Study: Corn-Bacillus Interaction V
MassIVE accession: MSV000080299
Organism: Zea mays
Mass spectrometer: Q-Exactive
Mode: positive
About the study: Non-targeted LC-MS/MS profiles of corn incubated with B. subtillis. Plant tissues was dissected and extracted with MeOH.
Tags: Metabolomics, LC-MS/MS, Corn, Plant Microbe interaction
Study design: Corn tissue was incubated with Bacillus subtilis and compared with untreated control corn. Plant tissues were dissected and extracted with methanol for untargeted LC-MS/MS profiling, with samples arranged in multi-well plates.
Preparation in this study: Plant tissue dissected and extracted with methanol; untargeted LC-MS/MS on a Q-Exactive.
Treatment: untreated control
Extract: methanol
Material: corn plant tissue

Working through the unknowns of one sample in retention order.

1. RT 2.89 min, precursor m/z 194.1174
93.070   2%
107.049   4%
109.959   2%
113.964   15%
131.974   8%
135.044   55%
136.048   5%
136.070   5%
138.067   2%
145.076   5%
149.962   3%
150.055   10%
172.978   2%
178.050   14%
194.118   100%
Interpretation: C11H16NO2+; most likely C11H15NO2 as [M+H]+. No structure assigned.
Peaks:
- 107.049 = C7H7O+ (C4H9NO lost)
- 135.044 = C8H7O2+ (C3H9N lost)
- 150.055 = C8H8NO2+ (C3H8 lost)
- 194.118 = C11H16NO2+ (precursor)

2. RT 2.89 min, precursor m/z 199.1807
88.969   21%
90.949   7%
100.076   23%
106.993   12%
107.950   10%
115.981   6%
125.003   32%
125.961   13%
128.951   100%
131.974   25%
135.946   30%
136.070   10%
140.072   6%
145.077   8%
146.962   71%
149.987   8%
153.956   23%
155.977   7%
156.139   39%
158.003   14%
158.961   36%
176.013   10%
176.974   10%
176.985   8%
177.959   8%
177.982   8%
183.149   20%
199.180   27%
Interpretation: Ion formula probably C11H23N2O+. This spectrum alone may not be enough to confirm it. Much of the strong signal is not assigned to this ion.

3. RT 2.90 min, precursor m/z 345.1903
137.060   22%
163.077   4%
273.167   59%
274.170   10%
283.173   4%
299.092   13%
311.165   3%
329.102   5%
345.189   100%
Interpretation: C15H30NaO7+; most likely C15H30O7 as [M+Na]+. No structure assigned.
Peaks:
- 137.060 = C8H9O2+
- 273.167 = C12H26NaO5+ (C3H4O2 lost)
- 345.189 = C15H30NaO7+ (precursor)
Structure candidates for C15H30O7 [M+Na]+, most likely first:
- CCCCOCCOCCOCCOCCOCCC(=O)O: 48%
- CC(O)COC(C)COC(C)COC(C)COCCC(=O)O: 8%
- other: 44%

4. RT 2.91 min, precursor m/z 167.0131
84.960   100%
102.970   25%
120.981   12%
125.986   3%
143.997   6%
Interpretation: Reads as inorganic or metal-containing ion.

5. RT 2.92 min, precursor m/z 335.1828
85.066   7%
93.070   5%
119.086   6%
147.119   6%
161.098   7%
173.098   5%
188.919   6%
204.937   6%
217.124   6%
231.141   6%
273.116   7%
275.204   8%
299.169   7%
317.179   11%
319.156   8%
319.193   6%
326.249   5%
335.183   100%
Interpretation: Ion formula probably C19H27O5+. A better scan would help confirm this.

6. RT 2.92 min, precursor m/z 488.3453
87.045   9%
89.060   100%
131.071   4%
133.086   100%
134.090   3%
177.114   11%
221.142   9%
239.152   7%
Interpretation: C22H50NO10+; most likely C22H46O10 as [M+NH4]+. No structure assigned. Likely class: Organooxygen compounds. A better scan would help confirm this.
Peaks:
- 87.045 = C4H7O2+
- 89.060 = C4H9O2+
- 133.086 = C6H13O3+
- 177.114 = C11H15NO+•
Structure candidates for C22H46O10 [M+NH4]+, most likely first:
- CC(C)(C)OCCOCCOCCOCCOCCOCCOCCOCCOCCO: 28%
- CCCCOCCOCCOCCOCCOCCOCCOCCOCCOCCO: 10%
- CCC(C)OCCOCCOCCOCCOCCOCCOCCOCCOCCO: 6%
- CC(C)COCCOCCOCCOCCOCCOCCOCCOCCOCCO: 3%
- other: 53%

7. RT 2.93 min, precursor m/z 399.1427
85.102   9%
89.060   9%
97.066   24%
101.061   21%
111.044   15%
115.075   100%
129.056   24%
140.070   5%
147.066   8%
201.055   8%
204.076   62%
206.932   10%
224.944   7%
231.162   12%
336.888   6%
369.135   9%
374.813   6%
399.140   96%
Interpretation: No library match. No confident formula. By mass alone: 101.061 C5H9O2+, 97.066 C6H9O+, 89.060 C4H9O2+, 85.102 C6H13+.

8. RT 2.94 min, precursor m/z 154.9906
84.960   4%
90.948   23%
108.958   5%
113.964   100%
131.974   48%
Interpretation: Reads as inorganic or metal-containing ion.

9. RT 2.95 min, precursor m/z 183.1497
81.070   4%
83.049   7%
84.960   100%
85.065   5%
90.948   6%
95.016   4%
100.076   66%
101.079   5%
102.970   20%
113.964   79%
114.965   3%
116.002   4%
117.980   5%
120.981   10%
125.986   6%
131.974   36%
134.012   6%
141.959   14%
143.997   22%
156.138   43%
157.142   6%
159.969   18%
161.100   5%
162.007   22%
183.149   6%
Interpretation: Composition C10H19N2O+; not identified further. A better scan would help confirm this. Much of the strong signal is not assigned to this ion.

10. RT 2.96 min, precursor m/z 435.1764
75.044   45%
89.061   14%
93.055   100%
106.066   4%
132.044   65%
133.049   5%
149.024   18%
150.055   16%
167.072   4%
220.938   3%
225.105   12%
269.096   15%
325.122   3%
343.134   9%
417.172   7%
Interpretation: C21H27N2O8+; most likely C21H26N2O8 as [M+H]+. No structure assigned.
Peaks:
- 75.044 = C3H7O2+
- 89.061 = C4H9O2+
- 93.055 = C3H9O3+
- 132.044 = C8H6NO+
- 149.024 = C8H5O3+
- 150.055 = C8H8NO2+
Structure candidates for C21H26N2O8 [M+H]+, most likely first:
- O=C(Nc1ccc(Cc2ccc(NC(=O)OCC(O)CO)cc2)cc1)OCC(O)CO (in silico): 20%
- O=C(Nc1ccc(Cc2ccc(NC(=O)OC(CO)CO)cc2)cc1)OC(CO)CO: 3%
- other: 77%

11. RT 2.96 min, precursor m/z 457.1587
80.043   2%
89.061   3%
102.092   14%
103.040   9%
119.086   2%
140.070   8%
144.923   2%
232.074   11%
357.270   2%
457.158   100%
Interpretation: C21H26N2NaO8+; most likely C21H26N2O8 as [M+Na]+. No structure assigned. Likely class: Benzene and substituted derivatives. This ion alone may not settle the call.
Peaks:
- 89.061 = C4H9O2+
- 102.092 = C5H12NO+
- 103.040 = C4H7O3+
- 119.086 = C9H11+
- 140.070 = C7H10NO2+
- 232.074 = C14H11NNaO+
- 457.158 = C21H26N2NaO8+ (precursor)

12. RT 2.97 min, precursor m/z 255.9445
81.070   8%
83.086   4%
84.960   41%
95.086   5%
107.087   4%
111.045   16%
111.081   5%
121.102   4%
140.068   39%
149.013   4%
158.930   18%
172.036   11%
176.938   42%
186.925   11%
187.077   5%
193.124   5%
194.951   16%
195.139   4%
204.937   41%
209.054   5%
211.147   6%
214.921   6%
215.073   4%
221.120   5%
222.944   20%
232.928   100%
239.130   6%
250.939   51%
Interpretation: Reads as inorganic or metal-containing ion.

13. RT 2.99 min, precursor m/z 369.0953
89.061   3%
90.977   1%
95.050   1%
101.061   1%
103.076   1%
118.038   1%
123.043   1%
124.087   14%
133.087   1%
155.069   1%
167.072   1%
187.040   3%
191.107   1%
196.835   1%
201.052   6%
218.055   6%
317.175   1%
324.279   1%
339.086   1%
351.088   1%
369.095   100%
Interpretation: C18H18NaO7+; most likely C18H18O7 as [M+Na]+. No structure assigned. This ion alone may not settle the call.
Peaks:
- 89.061 = C4H9O2+
- 95.050 = C6H7O+
- 103.076 = C5H11O2+
- 123.043 = C7H7O2+
- 133.087 = C6H13O3+
- 155.069 = C8H11O3+
- 187.040 = C11H7O3+
- 191.107 = C12H15O2+
- 201.052 = C10H10NaO3+
- 218.055 = C10H11NaO4+•
- 339.086 = C17H16NaO6+ (CH2O lost)
- 369.095 = C18H18NaO7+ (precursor)

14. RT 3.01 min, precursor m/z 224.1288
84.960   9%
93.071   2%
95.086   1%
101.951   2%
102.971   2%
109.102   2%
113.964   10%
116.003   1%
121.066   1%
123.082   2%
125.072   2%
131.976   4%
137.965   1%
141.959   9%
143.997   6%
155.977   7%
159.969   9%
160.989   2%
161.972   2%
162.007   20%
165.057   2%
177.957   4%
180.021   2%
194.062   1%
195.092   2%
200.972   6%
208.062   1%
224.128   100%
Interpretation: Ion formula probably C12H18NO3+. This spectrum alone may not be enough to confirm it.

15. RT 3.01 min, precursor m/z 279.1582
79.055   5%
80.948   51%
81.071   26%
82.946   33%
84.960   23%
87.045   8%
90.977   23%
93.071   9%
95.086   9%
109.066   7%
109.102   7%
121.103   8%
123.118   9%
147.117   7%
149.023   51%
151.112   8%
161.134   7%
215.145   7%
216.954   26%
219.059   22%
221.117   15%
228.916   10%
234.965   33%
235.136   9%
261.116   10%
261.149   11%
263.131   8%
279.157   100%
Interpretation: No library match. No confident formula. Mass differences fit C5H8O4 to 147.117. By mass alone: 147.117 C11H15+, 109.102 C8H13+, 109.066 C7H9O+, 95.086 C7H11+, 93.071 C7H9+, 87.045 C4H7O2+, 81.071 C6H9+, 79.055 C6H7+.

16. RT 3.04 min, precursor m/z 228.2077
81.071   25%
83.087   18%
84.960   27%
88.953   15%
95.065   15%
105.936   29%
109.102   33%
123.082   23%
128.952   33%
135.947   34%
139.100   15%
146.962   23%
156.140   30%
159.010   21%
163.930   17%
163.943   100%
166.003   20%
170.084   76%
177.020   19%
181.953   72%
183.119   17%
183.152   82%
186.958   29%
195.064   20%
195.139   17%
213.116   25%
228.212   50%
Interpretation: Ion formula probably C12H26N3O+. A better scan would help confirm this.

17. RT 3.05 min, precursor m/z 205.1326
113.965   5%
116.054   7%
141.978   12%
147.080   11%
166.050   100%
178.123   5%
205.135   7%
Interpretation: Ion formula probably C10H18N2NaO+. A better scan would help confirm this. Much of the strong signal is not assigned to this ion.

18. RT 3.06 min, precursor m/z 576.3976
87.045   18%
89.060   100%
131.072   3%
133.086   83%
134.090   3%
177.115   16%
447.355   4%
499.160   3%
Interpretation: C26H58NO12+; most likely C26H54O12 as [M+NH4]+. No structure assigned. Likely class: Organooxygen compounds.
Peaks:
- 87.045 = C4H7O2+
- 89.060 = C4H9O2+
- 133.086 = C6H13O3+
- 177.115 = C11H15NO+•
Structure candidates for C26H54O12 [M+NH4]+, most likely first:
- CCCCOCCOCCOCCOCCOCCOCCOCCOCCOCCOCCOCCO: 20%
- CC(C)(C)OCCOCCOCCOCCOCCOCCOCCOCCOCCOCCOCCO (in silico): 4%
- other: 76%

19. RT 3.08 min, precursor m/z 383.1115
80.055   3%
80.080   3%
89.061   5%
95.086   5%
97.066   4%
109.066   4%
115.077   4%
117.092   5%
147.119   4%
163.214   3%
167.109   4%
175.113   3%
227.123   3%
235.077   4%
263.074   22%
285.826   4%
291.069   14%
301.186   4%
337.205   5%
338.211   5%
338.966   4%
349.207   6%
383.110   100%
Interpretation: Ion formula probably C19H20NaO7+. A better scan would help confirm this.
